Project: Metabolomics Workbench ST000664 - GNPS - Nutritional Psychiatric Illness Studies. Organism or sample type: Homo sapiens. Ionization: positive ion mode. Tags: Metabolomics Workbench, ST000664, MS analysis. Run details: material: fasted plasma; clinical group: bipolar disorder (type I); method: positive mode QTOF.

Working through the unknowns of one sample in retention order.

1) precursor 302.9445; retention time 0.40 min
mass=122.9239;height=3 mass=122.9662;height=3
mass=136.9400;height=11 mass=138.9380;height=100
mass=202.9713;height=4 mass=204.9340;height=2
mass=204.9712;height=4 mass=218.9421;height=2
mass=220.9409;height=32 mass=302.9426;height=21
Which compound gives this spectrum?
Likely inorganic or metal-containing ion. (p = 0.80)

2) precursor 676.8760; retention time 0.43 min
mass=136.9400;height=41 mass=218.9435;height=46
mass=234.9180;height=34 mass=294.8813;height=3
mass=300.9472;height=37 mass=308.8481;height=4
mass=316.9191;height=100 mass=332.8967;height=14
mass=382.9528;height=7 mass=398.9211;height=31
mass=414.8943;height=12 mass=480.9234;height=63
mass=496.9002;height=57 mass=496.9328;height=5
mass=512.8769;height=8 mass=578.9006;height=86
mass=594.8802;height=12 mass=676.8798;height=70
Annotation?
Likely inorganic or metal-containing ion. (p = 0.80)

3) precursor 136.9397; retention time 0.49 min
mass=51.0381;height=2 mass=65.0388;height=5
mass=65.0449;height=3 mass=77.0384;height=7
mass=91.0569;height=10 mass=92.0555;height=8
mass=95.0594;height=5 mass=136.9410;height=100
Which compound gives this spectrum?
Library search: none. Formula: undetermined.

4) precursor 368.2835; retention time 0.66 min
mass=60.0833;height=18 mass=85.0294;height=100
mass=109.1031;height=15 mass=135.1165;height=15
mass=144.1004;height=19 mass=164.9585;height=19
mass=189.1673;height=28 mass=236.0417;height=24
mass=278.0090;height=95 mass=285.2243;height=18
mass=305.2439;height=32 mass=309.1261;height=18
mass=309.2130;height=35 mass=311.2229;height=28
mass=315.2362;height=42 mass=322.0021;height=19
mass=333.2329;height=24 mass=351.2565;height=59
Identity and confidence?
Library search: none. Formula: undetermined. Precursor loses C3H9N to 309.2130. By mass alone: 85.0294 C4H5O2+.

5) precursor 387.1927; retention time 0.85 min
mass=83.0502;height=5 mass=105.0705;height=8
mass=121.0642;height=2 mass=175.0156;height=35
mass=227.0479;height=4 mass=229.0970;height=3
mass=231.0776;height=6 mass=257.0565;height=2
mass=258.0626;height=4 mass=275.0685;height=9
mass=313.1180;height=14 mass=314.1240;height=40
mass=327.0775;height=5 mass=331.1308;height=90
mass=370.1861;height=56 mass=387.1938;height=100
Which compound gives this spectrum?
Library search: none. Formula: undetermined. Precursor loses C4H8 to 331.1308. By mass alone: 105.0705 C8H9+, 83.0502 C5H7O+.

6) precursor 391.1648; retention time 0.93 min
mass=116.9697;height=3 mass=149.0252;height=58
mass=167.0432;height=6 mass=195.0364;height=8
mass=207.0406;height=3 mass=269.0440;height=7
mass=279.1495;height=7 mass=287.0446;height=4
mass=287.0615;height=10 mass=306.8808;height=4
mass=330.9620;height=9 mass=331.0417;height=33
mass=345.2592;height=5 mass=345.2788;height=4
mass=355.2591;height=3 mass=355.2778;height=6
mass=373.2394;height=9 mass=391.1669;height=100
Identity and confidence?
Tentative composition C23H23N2O4+.

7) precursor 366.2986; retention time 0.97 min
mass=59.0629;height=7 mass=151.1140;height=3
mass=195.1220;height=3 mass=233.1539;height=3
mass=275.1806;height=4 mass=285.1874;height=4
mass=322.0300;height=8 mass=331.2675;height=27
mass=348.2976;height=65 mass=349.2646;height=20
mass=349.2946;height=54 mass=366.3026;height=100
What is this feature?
Tentative composition C22H40NO3+.

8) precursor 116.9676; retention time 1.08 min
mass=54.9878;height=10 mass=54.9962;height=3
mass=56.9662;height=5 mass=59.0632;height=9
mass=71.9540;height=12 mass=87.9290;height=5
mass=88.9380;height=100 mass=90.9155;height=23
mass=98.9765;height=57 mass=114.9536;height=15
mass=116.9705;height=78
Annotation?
Likely inorganic or metal-containing ion. (p = 0.80)

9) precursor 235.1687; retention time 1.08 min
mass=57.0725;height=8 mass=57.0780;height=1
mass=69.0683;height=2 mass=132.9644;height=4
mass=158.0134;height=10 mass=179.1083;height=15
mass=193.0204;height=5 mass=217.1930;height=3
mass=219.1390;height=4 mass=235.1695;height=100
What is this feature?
C15H23O2+; most likely C15H22O2 as [M+H]+. No structure assigned.

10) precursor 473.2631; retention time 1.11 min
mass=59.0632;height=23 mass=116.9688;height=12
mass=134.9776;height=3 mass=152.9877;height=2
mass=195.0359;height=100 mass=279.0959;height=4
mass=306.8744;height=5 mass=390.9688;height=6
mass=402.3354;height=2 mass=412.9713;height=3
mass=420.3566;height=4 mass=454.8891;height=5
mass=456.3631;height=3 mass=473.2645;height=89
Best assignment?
Tentative composition C22H43NaO7P+. This ion alone may not settle the call.

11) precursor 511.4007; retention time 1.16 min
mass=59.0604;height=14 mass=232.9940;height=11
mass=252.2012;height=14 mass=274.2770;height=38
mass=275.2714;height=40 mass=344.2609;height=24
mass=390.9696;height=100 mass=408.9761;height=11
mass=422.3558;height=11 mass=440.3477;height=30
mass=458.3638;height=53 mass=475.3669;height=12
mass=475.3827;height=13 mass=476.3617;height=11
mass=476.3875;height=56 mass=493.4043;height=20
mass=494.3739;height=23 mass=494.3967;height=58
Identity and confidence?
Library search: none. Formula: undetermined. Precursor loses 2 H2O to 475.3827. By mass alone: 59.0604 C2H7N2+.

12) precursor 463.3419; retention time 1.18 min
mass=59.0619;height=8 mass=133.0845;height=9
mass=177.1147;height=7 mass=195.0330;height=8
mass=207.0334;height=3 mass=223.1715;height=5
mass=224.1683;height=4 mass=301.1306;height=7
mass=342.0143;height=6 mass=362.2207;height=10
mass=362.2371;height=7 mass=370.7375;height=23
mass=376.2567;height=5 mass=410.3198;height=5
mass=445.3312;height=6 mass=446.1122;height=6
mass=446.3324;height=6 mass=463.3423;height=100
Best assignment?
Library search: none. Formula: undetermined.

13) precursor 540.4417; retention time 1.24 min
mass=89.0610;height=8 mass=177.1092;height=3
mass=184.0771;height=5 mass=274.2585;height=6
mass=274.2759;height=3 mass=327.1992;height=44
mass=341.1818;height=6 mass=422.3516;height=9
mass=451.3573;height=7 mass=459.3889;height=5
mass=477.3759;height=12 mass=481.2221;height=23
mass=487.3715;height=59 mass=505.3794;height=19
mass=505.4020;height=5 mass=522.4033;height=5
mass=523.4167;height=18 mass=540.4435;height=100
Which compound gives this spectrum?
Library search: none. Formula: undetermined. Precursor loses NH3 to 523.4167. By mass alone: 89.0610 C4H9O2+.

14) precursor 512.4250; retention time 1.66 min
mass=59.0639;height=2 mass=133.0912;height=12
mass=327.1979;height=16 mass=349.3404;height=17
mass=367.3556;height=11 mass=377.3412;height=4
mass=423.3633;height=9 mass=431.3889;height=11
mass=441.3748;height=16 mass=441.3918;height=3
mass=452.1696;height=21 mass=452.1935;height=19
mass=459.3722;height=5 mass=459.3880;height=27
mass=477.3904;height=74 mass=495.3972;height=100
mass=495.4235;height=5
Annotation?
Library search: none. Ranked ion formulas (unconfirmed): C29H58N3O2S+ (score 0.11, explains 70%). Precursor loses H2O + NH3 to 477.3904.

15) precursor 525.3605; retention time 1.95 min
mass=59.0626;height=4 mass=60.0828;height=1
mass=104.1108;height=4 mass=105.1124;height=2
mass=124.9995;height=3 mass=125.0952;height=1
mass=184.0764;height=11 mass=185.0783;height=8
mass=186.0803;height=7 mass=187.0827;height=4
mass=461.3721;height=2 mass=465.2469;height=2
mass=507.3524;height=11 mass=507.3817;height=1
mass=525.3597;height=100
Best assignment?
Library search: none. Ranked ion formulas (unconfirmed): C27H49N4O6+ (score 0.08, explains 68%). Precursor loses H2O to 507.3524.

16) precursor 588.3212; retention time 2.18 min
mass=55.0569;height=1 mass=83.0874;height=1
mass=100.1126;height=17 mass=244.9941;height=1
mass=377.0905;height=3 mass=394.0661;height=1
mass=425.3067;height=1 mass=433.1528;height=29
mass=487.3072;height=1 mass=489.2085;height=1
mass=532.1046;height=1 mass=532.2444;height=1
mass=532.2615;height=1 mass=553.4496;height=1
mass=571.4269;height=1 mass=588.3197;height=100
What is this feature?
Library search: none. Ranked ion formulas (unconfirmed): C29H52NO7P2+ (score 0.13, explains 68%). By mass alone: 100.1126 C6H14N+.

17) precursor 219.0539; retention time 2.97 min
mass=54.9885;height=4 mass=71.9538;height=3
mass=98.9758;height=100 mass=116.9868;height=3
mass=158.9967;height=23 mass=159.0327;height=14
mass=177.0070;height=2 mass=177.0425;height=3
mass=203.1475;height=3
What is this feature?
Likely metal adduct ion. (p = 0.60)

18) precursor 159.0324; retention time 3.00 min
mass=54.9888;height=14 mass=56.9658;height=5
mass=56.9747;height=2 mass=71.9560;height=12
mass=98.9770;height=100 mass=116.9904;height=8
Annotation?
Likely inorganic or metal-containing ion. (p = 0.80)

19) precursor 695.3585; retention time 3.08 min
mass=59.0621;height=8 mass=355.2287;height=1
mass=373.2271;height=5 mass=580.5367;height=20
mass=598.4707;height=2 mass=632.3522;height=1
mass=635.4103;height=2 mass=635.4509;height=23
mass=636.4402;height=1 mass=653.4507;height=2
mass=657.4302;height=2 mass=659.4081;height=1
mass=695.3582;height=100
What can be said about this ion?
Tentative composition C35H57N2O8P2+. This ion alone may not settle the call.

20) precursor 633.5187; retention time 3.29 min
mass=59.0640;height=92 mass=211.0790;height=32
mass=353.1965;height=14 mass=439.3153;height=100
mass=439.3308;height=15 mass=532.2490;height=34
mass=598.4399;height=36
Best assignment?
Tentative composition C38H69N2O5+. This ion alone may not settle the call.

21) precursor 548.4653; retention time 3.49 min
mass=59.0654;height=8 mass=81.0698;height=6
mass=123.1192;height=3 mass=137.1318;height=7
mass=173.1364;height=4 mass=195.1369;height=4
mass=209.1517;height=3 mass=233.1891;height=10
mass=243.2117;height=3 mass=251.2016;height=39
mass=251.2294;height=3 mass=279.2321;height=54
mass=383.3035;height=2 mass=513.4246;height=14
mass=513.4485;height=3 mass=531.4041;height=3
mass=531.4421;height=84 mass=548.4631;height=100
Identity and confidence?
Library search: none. Formula: undetermined. Precursor loses NH3 to 531.4421. By mass alone: 81.0698 C6H9+.

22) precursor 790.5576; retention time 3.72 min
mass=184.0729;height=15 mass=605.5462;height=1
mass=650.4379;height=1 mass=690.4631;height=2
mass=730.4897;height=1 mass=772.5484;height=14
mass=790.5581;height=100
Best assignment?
Tentative composition C42H81NO10P+. Likely class: Glycerophospholipids. (p = 0.90).
Fragment ions: m/z 790.5581 C42H81NO10P+ (precursor); m/z 772.5484 C42H79NO9P+ (H2O lost); m/z 690.4631 C40H67O7P+•; m/z 650.4379 C33H65NO9P+; m/z 184.0729 C5H15NO4P+

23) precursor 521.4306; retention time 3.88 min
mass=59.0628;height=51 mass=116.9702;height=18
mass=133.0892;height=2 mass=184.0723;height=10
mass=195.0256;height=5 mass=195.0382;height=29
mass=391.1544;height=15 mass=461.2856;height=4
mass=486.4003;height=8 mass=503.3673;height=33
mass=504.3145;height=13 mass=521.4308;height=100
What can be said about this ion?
Tentative composition C31H57N2O4+. This ion alone may not settle the call.

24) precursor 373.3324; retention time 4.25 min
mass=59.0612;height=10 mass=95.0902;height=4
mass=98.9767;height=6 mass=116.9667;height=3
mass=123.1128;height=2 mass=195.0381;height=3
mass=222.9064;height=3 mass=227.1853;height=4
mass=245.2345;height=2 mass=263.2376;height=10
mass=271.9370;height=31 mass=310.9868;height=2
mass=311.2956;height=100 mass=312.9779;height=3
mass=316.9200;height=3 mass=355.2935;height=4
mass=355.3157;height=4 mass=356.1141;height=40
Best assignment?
Tentatively 2-(2-hydroxyethoxy)ethyl octadecanoate, CCCCCCCCCCCCCCCCCC(=O)OCCOCCO or a related isomer (C22H44O4, [M+H]+). (p = 0.53).
Fragment ions: m/z 311.2956 C20H39O2+ (C2H6O2 lost)
Ranked candidates for C22H44O4 [M+H]+: 2-(2-hydroxyethoxy)ethyl octadecanoate, CCCCCCCCCCCCCCCCCC(=O)OCCOCCO (0.53); 2-(2-hydroxyethoxy)ethyl 16-methylheptadecanoate, CC(C)CCCCCCCCCCCCCCC(=O)OCCOCCO (0.09); none of these (0.38)

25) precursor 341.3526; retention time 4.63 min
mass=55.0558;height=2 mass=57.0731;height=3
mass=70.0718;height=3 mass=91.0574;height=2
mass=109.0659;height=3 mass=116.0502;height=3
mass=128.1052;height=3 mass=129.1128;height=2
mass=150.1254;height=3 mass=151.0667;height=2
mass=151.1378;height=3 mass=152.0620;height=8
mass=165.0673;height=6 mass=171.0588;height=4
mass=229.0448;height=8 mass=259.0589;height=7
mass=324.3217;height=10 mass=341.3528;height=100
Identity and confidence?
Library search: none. Formula: undetermined. By mass alone: 116.0502 C8H6N+, 109.0659 C7H9O+.
